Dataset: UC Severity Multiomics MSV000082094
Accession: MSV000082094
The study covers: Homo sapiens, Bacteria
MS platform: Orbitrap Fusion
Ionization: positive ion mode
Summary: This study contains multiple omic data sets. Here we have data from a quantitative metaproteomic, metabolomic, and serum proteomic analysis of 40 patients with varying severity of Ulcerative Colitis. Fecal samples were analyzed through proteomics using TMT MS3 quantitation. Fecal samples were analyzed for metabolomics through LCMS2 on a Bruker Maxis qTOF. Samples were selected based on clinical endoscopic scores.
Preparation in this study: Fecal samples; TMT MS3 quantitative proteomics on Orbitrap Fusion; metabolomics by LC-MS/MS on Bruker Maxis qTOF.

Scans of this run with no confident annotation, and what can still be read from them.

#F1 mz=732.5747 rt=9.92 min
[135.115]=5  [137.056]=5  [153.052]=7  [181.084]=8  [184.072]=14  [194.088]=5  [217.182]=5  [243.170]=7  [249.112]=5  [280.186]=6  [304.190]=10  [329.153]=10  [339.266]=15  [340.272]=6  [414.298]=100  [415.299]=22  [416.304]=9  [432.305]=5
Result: C44H78NO7+; most likely C44H77NO7 as [M+H]+. No structure assigned. A better scan would help confirm this. Estimated probability 0.81.
Peak assignments: 414.298 = C26H40NO3+; 339.266 = C24H35O+; 329.153 = C23H21O2+; 304.190 = C18H26NO3+; 280.186 = C16H26NO3+; 249.112 = C14H17O4+; 243.170 = C17H23O+; 181.084 = C10H13O3+; 153.052 = C8H9O3+; 135.115 = C10H15+
Candidates for C44H77NO7 [M+H]+, with the chance of each: CCCCCCC(O)CCCCCCCCCCC(=O)OC1CCC2(C)C(CCC3C2CC(O)C2(C)C(C(C)CCC(=O)NCC(=O)O)CCC32)C1 (in silico), p=0.13; not listed, p=0.87

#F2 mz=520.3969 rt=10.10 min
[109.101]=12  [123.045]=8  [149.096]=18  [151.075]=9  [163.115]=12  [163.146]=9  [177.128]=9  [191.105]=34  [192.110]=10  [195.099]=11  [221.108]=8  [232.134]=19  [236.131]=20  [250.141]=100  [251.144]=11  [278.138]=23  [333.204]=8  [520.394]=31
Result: Tentative composition C31H54NO5+. A better scan would help confirm this. Estimated probability 0.75.
Peak assignments: 520.394 = C31H54NO5+ precursor; 333.204 = C20H29O4+; 278.138 = C15H20NO4+; 250.141 = C14H20NO3+; 232.134 = C14H18NO2+; 195.099 = C11H15O3+; 191.105 = C12H15O2+; 163.146 = C12H19+; 151.075 = C9H11O2+; 149.096 = C10H13O+; 123.045 = C7H7O2+; 109.101 = C8H13+

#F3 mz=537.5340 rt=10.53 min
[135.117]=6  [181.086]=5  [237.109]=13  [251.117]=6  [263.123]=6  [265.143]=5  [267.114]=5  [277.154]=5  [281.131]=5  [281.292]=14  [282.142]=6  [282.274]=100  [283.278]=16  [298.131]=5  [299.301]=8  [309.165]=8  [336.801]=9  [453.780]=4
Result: C34H69N2O2+; most likely C34H68N2O2 as [M+H]+. No structure assigned. A better scan would help confirm this. Estimated probability 0.71.
Peak assignments: 299.301 = C18H39N2O+; 282.274 = C18H36NO+; 281.292 = C18H37N2+; 135.117 = C10H15+
Candidates for C34H68N2O2 [M+H]+, with the chance of each: N-[2-(hexadecanoylamino)ethyl]hexadecanamide, CCCCCCCCCCCCCCCC(=O)NCCNC(=O)CCCCCCCCCCCCCCC, p=0.25; not listed, p=0.75

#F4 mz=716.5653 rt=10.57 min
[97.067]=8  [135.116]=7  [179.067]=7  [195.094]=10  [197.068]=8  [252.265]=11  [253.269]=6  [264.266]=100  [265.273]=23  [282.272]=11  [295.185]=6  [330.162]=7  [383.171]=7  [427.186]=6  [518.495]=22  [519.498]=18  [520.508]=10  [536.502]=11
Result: C40H78NO9+; most likely C40H77NO9 as [M+H]+. No structure assigned. Estimated probability 0.76.
Peak assignments: 536.502 = C34H66NO3+; 520.508 = C34H66NO2+; 518.495 = C34H64NO2+; 295.185 = C17H27O4+; 264.266 = C18H34N+; 252.265 = C17H34N+; 179.067 = C10H11O3+; 135.116 = C10H15+

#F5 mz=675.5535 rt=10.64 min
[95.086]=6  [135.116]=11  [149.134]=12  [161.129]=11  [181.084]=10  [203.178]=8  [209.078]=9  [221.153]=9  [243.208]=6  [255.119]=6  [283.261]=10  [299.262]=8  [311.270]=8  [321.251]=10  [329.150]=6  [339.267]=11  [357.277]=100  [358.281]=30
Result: Tentative composition C42H75O6+. Estimated probability 0.54.
Peak assignments: 357.277 = C24H37O2+; 339.267 = C24H35O+; 311.270 = C23H35+; 283.261 = C18H35O2+; 255.119 = C13H19O5+; 243.208 = C18H27+; 221.153 = C14H21O2+; 209.078 = C11H13O4+; 203.178 = C15H23+; 181.084 = C10H13O3+; 135.116 = C10H15+; 95.086 = C7H11+

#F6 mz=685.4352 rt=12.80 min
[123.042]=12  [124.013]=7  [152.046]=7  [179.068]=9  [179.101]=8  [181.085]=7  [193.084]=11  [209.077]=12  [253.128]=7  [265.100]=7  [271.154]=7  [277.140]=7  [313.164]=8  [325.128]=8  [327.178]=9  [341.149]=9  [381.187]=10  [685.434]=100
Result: Tentative composition C42H63NaO4P+. Another ion of the same compound would help confirm this.

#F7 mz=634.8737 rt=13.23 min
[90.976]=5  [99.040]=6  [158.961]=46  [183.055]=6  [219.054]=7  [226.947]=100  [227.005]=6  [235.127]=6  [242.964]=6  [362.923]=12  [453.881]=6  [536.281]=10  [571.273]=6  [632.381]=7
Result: Reads as inorganic or metal-containing ion. Estimated probability 0.80.

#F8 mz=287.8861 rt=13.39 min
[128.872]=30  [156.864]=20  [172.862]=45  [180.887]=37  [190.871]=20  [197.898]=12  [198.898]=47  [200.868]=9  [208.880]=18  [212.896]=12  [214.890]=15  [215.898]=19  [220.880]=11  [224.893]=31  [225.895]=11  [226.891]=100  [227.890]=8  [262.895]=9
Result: Reads as inorganic or metal-containing ion. A better scan would help confirm this. Estimated probability 0.69.
